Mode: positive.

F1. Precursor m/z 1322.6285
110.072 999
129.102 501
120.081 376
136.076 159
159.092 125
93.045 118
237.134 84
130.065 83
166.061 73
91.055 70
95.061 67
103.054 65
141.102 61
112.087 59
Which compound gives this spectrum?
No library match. Formula: undetermined. By mass alone: 159.092 C10H11N2+, 130.065 C9H8N+, 129.102 C6H13N2O+, 120.081 C8H10N+, 112.087 C5H10N3+, 110.072 C5H8N3+, 103.054 C8H7+, 95.061 C5H7N2+, 93.045 C5H5N2+, 91.055 C7H7+. Often a marker: 120.081 (phenylalanine immonium), 110.072 (histidine immonium); isomers are possible. Observed at 2.6 min.

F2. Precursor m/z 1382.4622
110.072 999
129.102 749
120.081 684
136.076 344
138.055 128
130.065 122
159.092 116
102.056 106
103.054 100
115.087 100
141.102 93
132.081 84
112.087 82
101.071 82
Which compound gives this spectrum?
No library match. Formula: undetermined. By mass alone: 159.092 C10H11N2+, 138.055 C7H8NO2+, 136.076 C8H10NO+, 132.081 C9H10N+, 130.065 C9H8N+, 129.102 C6H13N2O+, 120.081 C8H10N+, 115.087 C5H11N2O+, 112.087 C5H10N3+, 110.072 C5H8N3+, 103.054 C8H7+, 102.056 C4H8NO2+, 101.071 C4H9N2O+. Often a marker: 136.076 (tyrosine immonium), 120.081 (phenylalanine immonium), 110.072 (histidine immonium); isomers are possible. Observed at 2.6 min.

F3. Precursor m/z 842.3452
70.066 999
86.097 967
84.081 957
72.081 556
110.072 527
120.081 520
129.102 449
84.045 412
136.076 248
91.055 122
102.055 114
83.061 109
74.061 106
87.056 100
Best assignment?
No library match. Formula: undetermined. By mass alone: 136.076 C8H10NO+, 129.102 C6H13N2O+, 120.081 C8H10N+, 110.072 C5H8N3+, 102.055 C4H8NO2+, 91.055 C7H7+, 87.056 C3H7N2O+, 86.097 C5H12N+, 84.081 C5H10N+, 84.045 C4H6NO+, 83.061 C4H7N2+, 74.061 C3H8NO+, 72.081 C4H10N+, 70.066 C4H8N+. Often a marker: 136.076 (tyrosine immonium), 120.081 (phenylalanine immonium), 110.072 (histidine immonium); isomers are possible. Observed at 2.6 min.

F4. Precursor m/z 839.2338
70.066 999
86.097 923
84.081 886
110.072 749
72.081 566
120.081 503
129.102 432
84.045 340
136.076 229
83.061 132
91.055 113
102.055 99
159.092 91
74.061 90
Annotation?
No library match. Formula: undetermined. By mass alone: 159.092 C10H11N2+, 136.076 C8H10NO+, 129.102 C6H13N2O+, 120.081 C8H10N+, 110.072 C5H8N3+, 102.055 C4H8NO2+, 91.055 C7H7+, 86.097 C5H12N+, 84.081 C5H10N+, 84.045 C4H6NO+, 83.061 C4H7N2+, 74.061 C3H8NO+, 72.081 C4H10N+, 70.066 C4H8N+. Often a marker: 136.076 (tyrosine immonium), 120.081 (phenylalanine immonium), 110.072 (histidine immonium); isomers are possible. Observed at 2.6 min.

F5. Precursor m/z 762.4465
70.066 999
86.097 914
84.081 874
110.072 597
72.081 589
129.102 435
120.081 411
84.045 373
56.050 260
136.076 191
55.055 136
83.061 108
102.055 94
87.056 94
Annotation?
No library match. Formula: undetermined. By mass alone: 136.076 C8H10NO+, 129.102 C6H13N2O+, 120.081 C8H10N+, 110.072 C5H8N3+, 102.055 C4H8NO2+, 87.056 C3H7N2O+, 86.097 C5H12N+, 84.081 C5H10N+, 84.045 C4H6NO+, 83.061 C4H7N2+, 72.081 C4H10N+, 70.066 C4H8N+, 56.050 C3H6N+, 55.055 C4H7+. Often a marker: 136.076 (tyrosine immonium), 120.081 (phenylalanine immonium), 110.072 (histidine immonium); isomers are possible. Observed at 2.6 min.

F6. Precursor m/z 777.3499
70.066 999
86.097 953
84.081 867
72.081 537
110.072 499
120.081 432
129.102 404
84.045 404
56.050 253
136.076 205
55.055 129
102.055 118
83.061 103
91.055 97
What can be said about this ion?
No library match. Formula: undetermined. By mass alone: 136.076 C8H10NO+, 120.081 C8H10N+, 110.072 C5H8N3+, 102.055 C4H8NO2+, 91.055 C7H7+, 86.097 C5H12N+, 84.081 C5H10N+, 84.045 C4H6NO+, 83.061 C4H7N2+, 72.081 C4H10N+, 70.066 C4H8N+, 56.050 C3H6N+, 55.055 C4H7+. Often a marker: 136.076 (tyrosine immonium), 120.081 (phenylalanine immonium), 110.072 (histidine immonium); isomers are possible. Observed at 2.6 min.

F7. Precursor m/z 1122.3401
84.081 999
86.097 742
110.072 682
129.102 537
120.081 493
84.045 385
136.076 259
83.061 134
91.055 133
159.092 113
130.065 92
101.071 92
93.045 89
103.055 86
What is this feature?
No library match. Formula: undetermined. By mass alone: 159.092 C10H11N2+, 136.076 C8H10NO+, 130.065 C9H8N+, 129.102 C6H13N2O+, 120.081 C8H10N+, 110.072 C5H8N3+, 103.055 C8H7+, 101.071 C4H9N2O+, 93.045 C5H5N2+, 91.055 C7H7+, 86.097 C5H12N+, 84.081 C5H10N+, 84.045 C4H6NO+, 83.061 C4H7N2+. Often a marker: 136.076 (tyrosine immonium), 120.081 (phenylalanine immonium), 110.072 (histidine immonium); isomers are possible. Observed at 2.6 min.

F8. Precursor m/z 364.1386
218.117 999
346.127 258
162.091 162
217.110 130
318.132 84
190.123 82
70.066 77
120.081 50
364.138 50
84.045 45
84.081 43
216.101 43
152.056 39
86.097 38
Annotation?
Ion C18H22NO7+, likely [M+H]+ of C18H21NO7; structure open. Confidence 0.71. Observed at 2.6 min.
Assigned peaks: m/z 70.066 C4H8N+; m/z 84.045 C4H6NO+; m/z 84.081 C5H10N+; m/z 120.081 C8H10N+; m/z 162.091 C10H12NO+; m/z 190.123 C12H16NO+ (C6H6O6 lost); m/z 217.110 C13H15NO2+•; m/z 218.117 C13H16NO2+ (C5H6O5 lost); m/z 364.138 precursor

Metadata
Mass spectrometer: Q Exactive Plus
Study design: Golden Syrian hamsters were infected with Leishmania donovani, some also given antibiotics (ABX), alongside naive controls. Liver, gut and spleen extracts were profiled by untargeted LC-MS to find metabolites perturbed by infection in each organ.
Sample: method: C8 column, positive mode, Q Exactive Plus; run type: standard
Title: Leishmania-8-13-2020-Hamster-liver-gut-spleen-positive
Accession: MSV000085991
